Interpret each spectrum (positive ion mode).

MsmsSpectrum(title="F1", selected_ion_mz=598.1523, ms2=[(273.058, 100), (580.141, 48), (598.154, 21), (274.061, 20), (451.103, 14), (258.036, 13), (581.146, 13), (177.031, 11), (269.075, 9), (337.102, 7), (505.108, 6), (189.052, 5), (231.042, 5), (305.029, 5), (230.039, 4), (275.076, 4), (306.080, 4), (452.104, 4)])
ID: Mass differences fit H2O to 580.141. Ranked ion formulas (unconfirmed): C27H29NNaO13+ (score 0.40, explains 100%); C22H33NO16P+ (score 0.28, explains 100%); C29H28NO13+ (score 0.26, explains 100%). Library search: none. Retention 3.0 min.

MsmsSpectrum(title="F2", selected_ion_mz=495.1485, ms2=[(495.149, 100, "C21H28NaO12+ precursor"), (409.109, 52), (207.065, 15, "C11H11O4+"), (410.115, 9), (247.098, 9), (229.086, 7, "C14H13O3+"), (391.102, 6, "C19H19O9+"), (409.041, 4), (472.126, 4), (175.039, 3, "C10H7O3+"), (410.070, 3), (349.096, 3), (410.043, 3), (317.087, 3, "C13H17O9+"), (127.039, 3, "C6H7O3+"), (189.051, 2, "C9H10NaO3+"), (492.152, 2), (372.458, 2)])
ID: C21H28NaO12+; most likely C21H28O12 as [M+Na]+. No structure assigned. This ion alone may not settle the call. Retention 2.8 min.

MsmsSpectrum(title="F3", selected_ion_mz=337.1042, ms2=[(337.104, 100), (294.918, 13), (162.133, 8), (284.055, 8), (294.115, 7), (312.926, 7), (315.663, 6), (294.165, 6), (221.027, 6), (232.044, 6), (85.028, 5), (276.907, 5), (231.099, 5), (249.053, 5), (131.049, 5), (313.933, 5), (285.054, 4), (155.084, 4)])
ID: Ion formula probably C18H18NaO5+. This ion alone may not settle the call. Retention 2.7 min.

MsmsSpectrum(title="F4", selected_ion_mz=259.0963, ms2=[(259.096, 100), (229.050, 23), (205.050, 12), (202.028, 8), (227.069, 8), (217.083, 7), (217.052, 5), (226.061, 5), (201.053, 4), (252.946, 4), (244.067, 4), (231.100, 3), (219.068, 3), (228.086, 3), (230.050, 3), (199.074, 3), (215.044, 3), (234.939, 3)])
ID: Ion formula C15H15O4+; adduct and structure open. Retention 3.2 min.

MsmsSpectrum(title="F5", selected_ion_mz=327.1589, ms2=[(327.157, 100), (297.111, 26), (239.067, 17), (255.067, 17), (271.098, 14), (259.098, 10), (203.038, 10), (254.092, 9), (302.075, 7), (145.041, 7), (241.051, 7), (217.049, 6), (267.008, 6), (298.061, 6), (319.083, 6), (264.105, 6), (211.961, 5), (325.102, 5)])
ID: Ion formula probably C20H23O4+. Retention 3.3 min.

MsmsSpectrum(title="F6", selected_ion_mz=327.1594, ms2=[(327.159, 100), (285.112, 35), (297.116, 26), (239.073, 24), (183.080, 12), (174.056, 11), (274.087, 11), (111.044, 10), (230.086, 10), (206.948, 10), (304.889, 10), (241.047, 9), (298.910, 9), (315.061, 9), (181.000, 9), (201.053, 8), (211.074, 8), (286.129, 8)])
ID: Ion formula probably C20H23O4+. Retention 3.1 min.

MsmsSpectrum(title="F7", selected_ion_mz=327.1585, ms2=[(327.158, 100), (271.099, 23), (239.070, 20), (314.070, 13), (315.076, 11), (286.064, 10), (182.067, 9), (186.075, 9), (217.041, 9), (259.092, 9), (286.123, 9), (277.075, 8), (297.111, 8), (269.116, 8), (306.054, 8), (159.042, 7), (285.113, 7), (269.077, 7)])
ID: Ion formula probably C20H23O4+. Retention 3.3 min.

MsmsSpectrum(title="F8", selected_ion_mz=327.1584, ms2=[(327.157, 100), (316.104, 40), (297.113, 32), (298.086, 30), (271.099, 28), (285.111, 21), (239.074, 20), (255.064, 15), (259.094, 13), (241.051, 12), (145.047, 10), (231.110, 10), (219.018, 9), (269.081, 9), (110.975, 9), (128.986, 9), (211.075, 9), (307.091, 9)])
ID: Ion formula probably C20H23O4+. Retention 2.9 min.

MsmsSpectrum(title="F9", selected_ion_mz=259.0964, ms2=[(259.097, 100, "C15H15O4+ precursor"), (229.050, 37, "C13H9O4+ loss of C2H6"), (205.048, 9, "C11H9O4+ loss of C4H6"), (217.050, 7, "C12H9O4+ loss of C3H6"), (227.074, 7), (189.055, 6, "C11H9O3+ loss of C4H6O"), (234.950, 6), (244.066, 5), (213.050, 3), (243.071, 3), (229.086, 3, "C14H13O3+ loss of CH2O"), (184.049, 3), (161.061, 3), (215.036, 3), (201.053, 3, "C12H9O3+ loss of C3H6O"), (252.961, 3), (215.067, 2), (190.062, 2)])
ID: C15H15O4+; most likely C15H14O4 as [M+H]+. No structure assigned. Class: Coumarins and derivatives. Retention 2.7 min.
Ranked candidates for C15H14O4 [M+H]+: Xanthoxyletin, COc1c2c(cc3oc(=O)ccc13)OC(C)(C)C=C2 9%; Alloxanthoxyletin, COc1cc2oc(=O)ccc2c2c1C=CC(C)(C)O2 6%; 5-Methoxyseselin, COc1cc2c(c3oc(=O)ccc13)C=CC(C)(C)O2 3%; none of these 82%

MsmsSpectrum(title="F10", selected_ion_mz=450.1747, ms2=[(450.173, 100, "C20H29NNaO9+ precursor"), (288.119, 61, "C14H19NNaO4+"), (207.068, 9), (448.177, 9), (289.119, 8), (448.674, 5), (105.036, 5), (229.083, 5), (113.022, 5, "C5H5O3+"), (288.080, 5), (363.156, 4), (277.065, 4, "C12H14NaO6+"), (290.126, 4), (247.973, 4), (287.081, 4), (260.103, 4), (312.047, 4), (435.186, 4)])
ID: C20H29NNaO9+; most likely C20H29NO9 as [M+Na]+. No structure assigned. This scan alone may not settle the call. Retention 3.0 min.

MsmsSpectrum(title="F11", selected_ion_mz=513.2087, ms2=[(513.209, 100, "C26H34NaO9+ precursor"), (399.179, 13), (201.164, 11, "C15H21+"), (495.197, 10, "C26H32NaO8+ loss of H2O"), (469.218, 8, "C25H34NaO7+ loss of CO2"), (203.180, 6, "C15H23+"), (417.192, 5, "C23H29O7+ loss of C3H5NaO2"), (400.184, 5), (145.102, 3, "C11H13+"), (470.225, 3), (207.065, 2, "C11H11O4+"), (451.214, 2), (496.200, 2), (159.117, 2, "C12H15+"), (419.195, 1), (411.214, 1), (429.212, 1), (219.179, 1)])
ID: Ion formula probably C26H34NaO9+. Retention 3.1 min.

MsmsSpectrum(title="F12", selected_ion_mz=514.1917, ms2=[(266.139, 100, "C14H20NO4+"), (220.134, 15, "C13H18NO2+"), (206.118, 14, "C12H16NO2+"), (192.139, 13, "C12H18NO+"), (267.141, 12), (160.111, 4, "C11H14N+")])
ID: Ion formula probably C23H32NO12+. This ion alone may not settle the call. Retention 3.3 min.

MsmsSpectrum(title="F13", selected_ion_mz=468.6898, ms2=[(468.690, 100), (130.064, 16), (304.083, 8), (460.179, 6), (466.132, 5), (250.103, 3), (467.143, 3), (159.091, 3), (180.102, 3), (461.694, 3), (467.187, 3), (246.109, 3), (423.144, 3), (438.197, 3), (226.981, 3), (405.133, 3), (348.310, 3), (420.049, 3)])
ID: No confident formula. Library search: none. Retention 3.2 min.

MsmsSpectrum(title="F14", selected_ion_mz=598.1756, ms2=[(274.071, 100, "C14H12NO5+"), (598.176, 34, "C26H32NO15+ precursor"), (436.122, 32, "C20H22NO10+"), (275.074, 10), (337.108, 7), (437.124, 5), (231.051, 5, "C9H11O7+"), (273.057, 3)])
ID: C26H32NO15+; most likely C26H31NO15 as [M+H]+. No structure assigned. Class: Quinolines and derivatives. Retention 2.7 min.

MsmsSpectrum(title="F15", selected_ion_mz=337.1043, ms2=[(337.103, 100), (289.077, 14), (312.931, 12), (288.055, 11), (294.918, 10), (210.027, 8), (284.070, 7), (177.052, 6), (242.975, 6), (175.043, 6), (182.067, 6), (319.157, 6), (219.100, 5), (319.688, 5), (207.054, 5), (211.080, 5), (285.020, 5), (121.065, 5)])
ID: No confident formula. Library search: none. Retention 2.7 min.

MsmsSpectrum(title="F16", selected_ion_mz=490.1710, ms2=[(224.107, 100, "C15H14NO+"), (242.117, 62, "C15H16NO2+"), (105.033, 27, "C7H5O+"), (225.112, 23), (243.118, 6), (226.114, 4), (224.060, 3)])
ID: Ion formula probably C24H28NO10+. Retention 3.0 min.

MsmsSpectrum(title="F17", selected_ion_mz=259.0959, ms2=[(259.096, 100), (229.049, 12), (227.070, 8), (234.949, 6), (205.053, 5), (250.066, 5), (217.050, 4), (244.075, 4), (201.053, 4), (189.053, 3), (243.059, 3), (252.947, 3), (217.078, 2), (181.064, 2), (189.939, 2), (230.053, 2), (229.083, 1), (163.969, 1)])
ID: Ion formula C15H15O4+; adduct and structure open. Retention 3.3 min.

MsmsSpectrum(title="F18", selected_ion_mz=495.1485, ms2=[(495.148, 100, "C21H28NaO12+ precursor"), (409.110, 60), (410.115, 14), (207.066, 12), (369.120, 4), (175.039, 4, "C10H7O3+"), (391.102, 3, "C19H19O9+"), (411.119, 3), (359.089, 3), (370.208, 3), (440.113, 3), (209.071, 2), (245.082, 2), (492.145, 2), (349.058, 2), (446.232, 2), (208.070, 2), (349.087, 2)])
ID: C21H28NaO12+; most likely C21H28O12 as [M+Na]+. No structure assigned. This ion alone may not settle the call. Retention 2.8 min.

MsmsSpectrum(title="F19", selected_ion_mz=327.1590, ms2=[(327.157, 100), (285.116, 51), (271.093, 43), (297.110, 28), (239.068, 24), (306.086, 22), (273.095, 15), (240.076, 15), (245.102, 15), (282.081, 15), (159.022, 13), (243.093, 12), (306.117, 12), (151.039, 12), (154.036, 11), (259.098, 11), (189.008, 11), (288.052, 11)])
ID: C20H23O4+; most likely C20H22O4 as [M+H]+. No structure assigned. Retention 2.7 min.

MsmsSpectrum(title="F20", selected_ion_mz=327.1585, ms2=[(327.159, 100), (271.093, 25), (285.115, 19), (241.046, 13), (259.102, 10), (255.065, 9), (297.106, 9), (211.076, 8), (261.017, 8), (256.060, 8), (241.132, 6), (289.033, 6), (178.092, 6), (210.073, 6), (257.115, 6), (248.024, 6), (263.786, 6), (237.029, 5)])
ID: Ion formula probably C20H23O4+. Retention 3.2 min.

MsmsSpectrum(title="F21", selected_ion_mz=224.1100, ms2=[(134.060, 100, "C8H8NO+ loss of C4H10S"), (121.064, 66, "C8H9O+"), (224.111, 26, "C12H18NOS+ precursor"), (176.978, 11), (152.104, 9), (184.967, 8), (133.066, 7), (91.050, 6), (97.024, 6), (115.038, 6), (142.025, 6), (106.059, 6), (135.065, 6), (84.960, 5), (119.066, 5), (171.042, 5), (196.062, 5), (105.031, 5)])
ID: C12H18NOS+; most likely C12H17NOS as [M+H]+. No structure assigned. This scan alone may not settle the call. Retention 2.7 min.

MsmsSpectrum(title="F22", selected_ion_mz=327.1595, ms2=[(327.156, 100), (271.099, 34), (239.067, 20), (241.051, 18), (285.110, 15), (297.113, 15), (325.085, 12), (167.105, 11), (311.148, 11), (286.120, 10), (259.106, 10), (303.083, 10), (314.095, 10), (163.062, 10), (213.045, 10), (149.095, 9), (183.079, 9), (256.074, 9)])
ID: Ion formula probably C20H23O4+. Retention 2.8 min.

MsmsSpectrum(title="F23", selected_ion_mz=306.1238, ms2=[(306.123, 100, "C18H16N3O2+ precursor"), (249.102, 29, "C16H13N2O+ loss of C2H3NO"), (130.065, 15, "C9H8N+"), (222.090, 5, "C15H12NO+ loss of C3H4N2O"), (177.066, 4, "C9H9N2O2+"), (250.105, 3), (248.101, 2), (247.085, 2, "C16H11N2O+ loss of C2H5NO"), (263.083, 2), (189.066, 2, "C10H9N2O2+"), (259.100, 2), (232.100, 1), (241.080, 1), (132.044, 1, "C8H6NO+"), (148.041, 1), (193.088, 1), (235.090, 1), (273.092, 1)])
ID: C18H16N3O2+; most likely C18H15N3O2 as [M+H]+. No structure assigned. Retention 2.6 min.

MsmsSpectrum(title="F24", selected_ion_mz=533.1266, ms2=[(533.124, 100, "C23H26NaO13+ precursor"), (447.125, 18, "C20H24NaO10+ loss of C3H2O3"), (489.134, 18, "C22H26NaO11+ loss of CO2"), (245.081, 7, "C14H13O4+"), (285.071, 5, "C14H14NaO5+"), (203.072, 4), (385.131, 4), (471.121, 4, "C22H24NaO10+ loss of CH2O3"), (207.066, 4), (490.149, 3), (530.115, 3), (397.092, 3), (521.619, 3), (448.124, 3), (330.102, 2), (175.035, 2, "C8H8NaO3+"), (481.111, 2), (259.100, 2, "C8H19O9+")])
ID: Ion formula probably C23H26NaO13+. Retention 2.9 min.
Ranked candidates for C23H26O13 [M+Na]+: CC1(C)Oc2ccc3ccc(=O)oc3c2C(O)C1OC1OC(COC(=O)CC(=O)O)C(O)C(O)C1O (in silico) 8%; CC1(C)Oc2ccc3ccc(=O)oc3c2C(OC2OC(COC(=O)CC(=O)O)C(O)C(O)C2O)C1O (in silico) 3%; none of these 89%

MsmsSpectrum(title="F25", selected_ion_mz=548.2123, ms2=[(224.107, 100, "C15H14NO+"), (242.117, 51, "C15H16NO2+"), (105.032, 33, "C7H5O+"), (225.110, 16), (548.215, 9, "C27H34NO11+ precursor"), (243.121, 5), (106.037, 4)])
ID: Ion formula probably C27H34NO11+. This scan alone may not settle the call. Retention 3.1 min.
Ranked candidates for C27H33NO11 [M+H]+: C=Cc1ccc(C=Nc2ccc(OC3OC(CO)C(OC4OC(CO)C(O)C(O)C4O)C(O)C3O)cc2)cc1 12%; none of these 88%

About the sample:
Organism: Citrus sinensis
Acquired on: maXis 4G
Preparation in this study: Ethanol extraction of leaf, budwood and root tissue; LC-MS/MS on a Bruker maXis 4G qTOF; ethanol blanks run on plates.
Sample metadata: genotype: rootstock 897 (Cleo x Flying Dragon Trifoliate); strain: Ruby Red scion; disease rating: 2.5; material: Roots; extract: ethanol; setting: orchard grove
Project: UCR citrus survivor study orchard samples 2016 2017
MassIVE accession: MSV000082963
